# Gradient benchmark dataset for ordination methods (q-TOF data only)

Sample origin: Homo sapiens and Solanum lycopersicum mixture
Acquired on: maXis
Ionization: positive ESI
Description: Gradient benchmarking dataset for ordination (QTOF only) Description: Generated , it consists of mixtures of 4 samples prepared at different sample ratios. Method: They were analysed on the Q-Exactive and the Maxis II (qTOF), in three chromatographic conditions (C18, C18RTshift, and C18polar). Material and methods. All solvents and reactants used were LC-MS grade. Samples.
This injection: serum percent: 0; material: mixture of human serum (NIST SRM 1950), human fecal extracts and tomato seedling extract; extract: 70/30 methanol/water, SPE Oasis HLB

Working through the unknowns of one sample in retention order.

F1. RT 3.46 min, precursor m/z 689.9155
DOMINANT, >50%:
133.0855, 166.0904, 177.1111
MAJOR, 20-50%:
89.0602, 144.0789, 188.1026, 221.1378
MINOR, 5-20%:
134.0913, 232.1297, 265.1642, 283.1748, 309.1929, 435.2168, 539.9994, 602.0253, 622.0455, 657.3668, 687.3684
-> By mass alone: 133.0855 C6H13O3+, 89.0602 C4H9O2+. Commonly read as 133.0855 (polyethylene glycol unit), 89.0602 (polyethylene glycol unit), though other structures fit. No confident formula. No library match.

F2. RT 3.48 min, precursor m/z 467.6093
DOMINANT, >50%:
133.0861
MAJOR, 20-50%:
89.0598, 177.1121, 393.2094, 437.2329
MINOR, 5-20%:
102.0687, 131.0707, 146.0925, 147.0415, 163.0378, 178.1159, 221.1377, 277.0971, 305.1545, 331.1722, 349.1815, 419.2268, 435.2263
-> By mass alone: 133.0861 C6H13O3+, 131.0707 C6H11O3+, 89.0598 C4H9O2+. Commonly read as 133.0861 (polyethylene glycol unit), 89.0598 (polyethylene glycol unit), though other structures fit. No confident formula. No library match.

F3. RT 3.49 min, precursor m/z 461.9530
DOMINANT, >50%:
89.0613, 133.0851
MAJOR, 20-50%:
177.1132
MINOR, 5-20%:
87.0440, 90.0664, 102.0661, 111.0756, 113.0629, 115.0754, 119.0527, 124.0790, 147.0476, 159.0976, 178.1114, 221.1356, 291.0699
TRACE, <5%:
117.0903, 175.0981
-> By mass alone: 115.0754 C6H11O2+, 102.0661 C3H8N3O+, 87.0440 C4H7O2+. No confident formula. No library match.

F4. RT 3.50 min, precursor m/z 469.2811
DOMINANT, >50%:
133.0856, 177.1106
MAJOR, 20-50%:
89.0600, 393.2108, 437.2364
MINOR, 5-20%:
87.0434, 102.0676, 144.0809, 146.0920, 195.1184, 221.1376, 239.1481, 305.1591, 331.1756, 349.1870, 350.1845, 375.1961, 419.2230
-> By mass alone: 146.0920 C5H12N3O2+, 144.0809 C10H10N+, 133.0856 C6H13O3+, 89.0600 C4H9O2+, 87.0434 C4H7O2+. Commonly read as 133.0856 (polyethylene glycol unit), 89.0600 (polyethylene glycol unit), though other structures fit. No confident formula. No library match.

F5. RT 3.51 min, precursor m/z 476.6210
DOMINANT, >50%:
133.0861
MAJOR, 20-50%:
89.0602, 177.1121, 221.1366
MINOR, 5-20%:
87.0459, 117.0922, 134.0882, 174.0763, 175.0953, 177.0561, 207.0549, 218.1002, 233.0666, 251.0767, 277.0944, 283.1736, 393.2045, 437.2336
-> By mass alone: 133.0861 C6H13O3+, 89.0602 C4H9O2+. Commonly read as 133.0861 (polyethylene glycol unit), 89.0602 (polyethylene glycol unit), though other structures fit. No confident formula. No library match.

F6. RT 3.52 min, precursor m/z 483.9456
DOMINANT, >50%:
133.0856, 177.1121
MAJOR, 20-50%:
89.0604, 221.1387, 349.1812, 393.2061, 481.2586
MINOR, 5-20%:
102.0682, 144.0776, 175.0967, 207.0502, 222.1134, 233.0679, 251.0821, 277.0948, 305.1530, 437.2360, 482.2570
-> By mass alone: 133.0856 C6H13O3+. Commonly read as 133.0856 (polyethylene glycol unit), though other structures fit. No confident formula. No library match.

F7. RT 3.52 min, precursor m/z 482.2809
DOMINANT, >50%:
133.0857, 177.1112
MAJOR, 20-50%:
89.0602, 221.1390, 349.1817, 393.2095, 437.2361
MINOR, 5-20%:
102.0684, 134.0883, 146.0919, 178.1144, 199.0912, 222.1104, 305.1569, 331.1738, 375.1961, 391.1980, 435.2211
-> By mass alone: 146.0919 C5H12N3O2+, 133.0857 C6H13O3+, 89.0602 C4H9O2+. Commonly read as 133.0857 (polyethylene glycol unit), 89.0602 (polyethylene glycol unit), though other structures fit. No confident formula. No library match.

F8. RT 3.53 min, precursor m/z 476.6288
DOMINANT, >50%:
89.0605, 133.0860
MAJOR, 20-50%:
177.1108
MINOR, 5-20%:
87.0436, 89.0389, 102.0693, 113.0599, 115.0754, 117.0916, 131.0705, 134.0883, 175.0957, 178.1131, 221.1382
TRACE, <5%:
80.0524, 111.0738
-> By mass alone: 133.0860 C6H13O3+, 131.0705 C6H11O3+, 115.0754 C6H11O2+, 113.0599 C6H9O2+, 89.0389 C7H5+, 87.0436 C4H7O2+. Commonly read as 133.0860 (polyethylene glycol unit), though other structures fit. No confident formula. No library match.

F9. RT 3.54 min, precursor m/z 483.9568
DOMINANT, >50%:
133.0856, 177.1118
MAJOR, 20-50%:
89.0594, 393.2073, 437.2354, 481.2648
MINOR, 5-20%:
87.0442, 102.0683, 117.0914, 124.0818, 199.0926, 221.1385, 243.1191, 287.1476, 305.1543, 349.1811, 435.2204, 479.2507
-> By mass alone: 133.0856 C6H13O3+, 117.0914 C6H13O2+, 89.0594 C4H9O2+, 87.0442 C4H7O2+. Commonly read as 133.0856 (polyethylene glycol unit), 89.0594 (polyethylene glycol unit), though other structures fit. No confident formula. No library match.

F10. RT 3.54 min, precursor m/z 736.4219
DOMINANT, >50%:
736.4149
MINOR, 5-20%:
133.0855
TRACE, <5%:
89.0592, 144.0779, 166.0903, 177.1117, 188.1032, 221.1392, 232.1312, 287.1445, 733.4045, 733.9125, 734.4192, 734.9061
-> By mass alone: 133.0855 C6H13O3+, 89.0592 C4H9O2+. Commonly read as 133.0855 (polyethylene glycol unit), 89.0592 (polyethylene glycol unit), though other structures fit. No confident formula. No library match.

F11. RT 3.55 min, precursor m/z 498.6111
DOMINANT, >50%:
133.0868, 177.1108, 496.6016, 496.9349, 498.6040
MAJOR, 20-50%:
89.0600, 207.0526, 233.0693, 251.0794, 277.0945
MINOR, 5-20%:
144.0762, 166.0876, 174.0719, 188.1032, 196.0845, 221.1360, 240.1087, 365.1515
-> By mass alone: 144.0762 C5H10N3O2+, 89.0600 C4H9O2+. Commonly read as 89.0600 (polyethylene glycol unit), though other structures fit. No confident formula. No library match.

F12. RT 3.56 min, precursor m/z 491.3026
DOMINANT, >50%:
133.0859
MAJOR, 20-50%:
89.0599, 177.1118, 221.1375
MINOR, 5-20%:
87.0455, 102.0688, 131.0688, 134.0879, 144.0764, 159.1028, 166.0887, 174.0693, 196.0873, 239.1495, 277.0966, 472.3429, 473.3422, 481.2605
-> By mass alone: 144.0764 C5H10N3O2+, 133.0859 C6H13O3+, 89.0599 C4H9O2+. Commonly read as 133.0859 (polyethylene glycol unit), 89.0599 (polyethylene glycol unit), though other structures fit. No confident formula. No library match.

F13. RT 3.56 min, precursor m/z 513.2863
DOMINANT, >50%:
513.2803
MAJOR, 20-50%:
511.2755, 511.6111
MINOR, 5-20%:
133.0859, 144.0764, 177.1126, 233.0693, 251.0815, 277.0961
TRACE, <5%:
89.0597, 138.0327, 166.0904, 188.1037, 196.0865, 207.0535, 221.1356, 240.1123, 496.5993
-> By mass alone: 144.0764 C5H10N3O2+, 133.0859 C6H13O3+, 89.0597 C4H9O2+. Commonly read as 133.0859 (polyethylene glycol unit), though other structures fit. No confident formula. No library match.

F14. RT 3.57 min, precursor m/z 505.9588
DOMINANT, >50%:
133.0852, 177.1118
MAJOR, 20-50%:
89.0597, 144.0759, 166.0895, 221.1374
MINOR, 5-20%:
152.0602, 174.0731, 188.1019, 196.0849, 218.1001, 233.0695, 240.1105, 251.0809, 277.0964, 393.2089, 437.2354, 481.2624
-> By mass alone: 144.0759 C5H10N3O2+, 89.0597 C4H9O2+. Commonly read as 89.0597 (polyethylene glycol unit), though other structures fit. No confident formula. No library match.

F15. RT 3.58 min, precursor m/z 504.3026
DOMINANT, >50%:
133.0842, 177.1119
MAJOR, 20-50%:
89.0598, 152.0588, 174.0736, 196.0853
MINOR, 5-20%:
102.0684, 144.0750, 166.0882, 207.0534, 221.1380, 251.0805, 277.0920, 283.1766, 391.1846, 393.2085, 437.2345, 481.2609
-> Best ion formula, uncertain: C21H46NO12+. A better scan would help confirm this. Some main peaks are unassigned, so the spectrum may be mixed.

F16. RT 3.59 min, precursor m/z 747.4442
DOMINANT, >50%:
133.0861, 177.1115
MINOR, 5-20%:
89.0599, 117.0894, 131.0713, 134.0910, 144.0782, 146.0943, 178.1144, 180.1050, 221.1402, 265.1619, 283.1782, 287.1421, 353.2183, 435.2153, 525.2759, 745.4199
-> By mass alone: 133.0861 C6H13O3+, 89.0599 C4H9O2+. Commonly read as 133.0861 (polyethylene glycol unit), 89.0599 (polyethylene glycol unit), though other structures fit. No confident formula. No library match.

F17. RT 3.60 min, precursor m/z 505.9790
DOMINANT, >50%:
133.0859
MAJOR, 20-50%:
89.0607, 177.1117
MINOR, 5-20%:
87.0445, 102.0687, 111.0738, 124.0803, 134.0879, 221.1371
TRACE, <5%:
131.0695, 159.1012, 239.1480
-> By mass alone: 133.0859 C6H13O3+, 87.0445 C4H7O2+. Commonly read as 133.0859 (polyethylene glycol unit), though other structures fit. No confident formula. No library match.

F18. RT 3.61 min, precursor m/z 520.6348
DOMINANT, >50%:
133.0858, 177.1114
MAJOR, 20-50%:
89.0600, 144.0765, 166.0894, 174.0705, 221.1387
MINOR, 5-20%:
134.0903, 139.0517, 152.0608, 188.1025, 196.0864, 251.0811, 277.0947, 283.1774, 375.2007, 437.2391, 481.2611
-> By mass alone: 144.0765 C5H10N3O2+, 133.0858 C6H13O3+, 89.0600 C4H9O2+. Commonly read as 133.0858 (polyethylene glycol unit), 89.0600 (polyethylene glycol unit), though other structures fit. No confident formula. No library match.

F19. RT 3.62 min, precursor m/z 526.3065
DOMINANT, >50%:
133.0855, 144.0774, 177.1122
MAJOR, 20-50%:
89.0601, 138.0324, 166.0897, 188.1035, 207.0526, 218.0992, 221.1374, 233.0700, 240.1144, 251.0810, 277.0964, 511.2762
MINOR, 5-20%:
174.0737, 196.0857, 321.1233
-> By mass alone: 133.0855 C6H13O3+, 89.0601 C4H9O2+. Commonly read as 133.0855 (polyethylene glycol unit), 89.0601 (polyethylene glycol unit), though other structures fit. No confident formula. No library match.

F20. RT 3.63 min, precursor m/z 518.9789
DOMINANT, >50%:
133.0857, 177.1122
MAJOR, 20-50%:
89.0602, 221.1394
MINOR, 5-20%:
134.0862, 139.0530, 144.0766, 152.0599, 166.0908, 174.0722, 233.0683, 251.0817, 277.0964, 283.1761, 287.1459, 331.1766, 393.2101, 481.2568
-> By mass alone: 144.0766 C5H10N3O2+, 133.0857 C6H13O3+, 89.0602 C4H9O2+. Commonly read as 133.0857 (polyethylene glycol unit), 89.0602 (polyethylene glycol unit), though other structures fit. No confident formula. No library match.

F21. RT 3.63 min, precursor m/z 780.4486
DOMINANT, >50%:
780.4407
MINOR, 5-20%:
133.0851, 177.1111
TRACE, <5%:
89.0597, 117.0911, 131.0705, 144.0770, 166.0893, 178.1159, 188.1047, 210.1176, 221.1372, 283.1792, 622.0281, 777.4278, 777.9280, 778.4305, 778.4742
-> By mass alone: 131.0705 C6H11O3+, 117.0911 C6H13O2+, 89.0597 C4H9O2+. No confident formula. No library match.

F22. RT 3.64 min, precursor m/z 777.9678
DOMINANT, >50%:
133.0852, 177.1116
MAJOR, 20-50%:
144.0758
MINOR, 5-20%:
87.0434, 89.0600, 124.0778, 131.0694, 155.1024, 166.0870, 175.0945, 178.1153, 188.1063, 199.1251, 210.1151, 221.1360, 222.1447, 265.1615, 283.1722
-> By mass alone: 144.0758 C5H10N3O2+, 89.0600 C4H9O2+, 87.0434 C4H7O2+. No confident formula. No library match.

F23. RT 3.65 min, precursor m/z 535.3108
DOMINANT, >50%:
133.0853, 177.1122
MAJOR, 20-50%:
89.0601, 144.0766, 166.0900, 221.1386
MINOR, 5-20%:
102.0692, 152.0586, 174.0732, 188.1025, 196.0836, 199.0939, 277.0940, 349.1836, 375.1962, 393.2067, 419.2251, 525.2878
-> By mass alone: 144.0766 C5H10N3O2+, 89.0601 C4H9O2+. Commonly read as 89.0601 (polyethylene glycol unit), though other structures fit. No confident formula. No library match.

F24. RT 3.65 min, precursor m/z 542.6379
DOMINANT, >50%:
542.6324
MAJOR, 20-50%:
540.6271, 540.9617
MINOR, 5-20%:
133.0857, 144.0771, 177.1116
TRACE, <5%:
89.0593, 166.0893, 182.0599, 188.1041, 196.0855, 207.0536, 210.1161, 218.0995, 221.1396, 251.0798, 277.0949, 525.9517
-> By mass alone: 133.0857 C6H13O3+, 89.0593 C4H9O2+. Commonly read as 133.0857 (polyethylene glycol unit), though other structures fit. No confident formula. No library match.

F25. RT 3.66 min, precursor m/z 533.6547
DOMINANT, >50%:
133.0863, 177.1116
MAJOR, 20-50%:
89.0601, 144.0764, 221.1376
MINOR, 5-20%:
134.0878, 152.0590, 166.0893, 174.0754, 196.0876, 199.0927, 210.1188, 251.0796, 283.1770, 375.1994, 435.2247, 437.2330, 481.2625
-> By mass alone: 144.0764 C5H10N3O2+, 133.0863 C6H13O3+, 89.0601 C4H9O2+. Commonly read as 133.0863 (polyethylene glycol unit), 89.0601 (polyethylene glycol unit), though other structures fit. No confident formula. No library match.
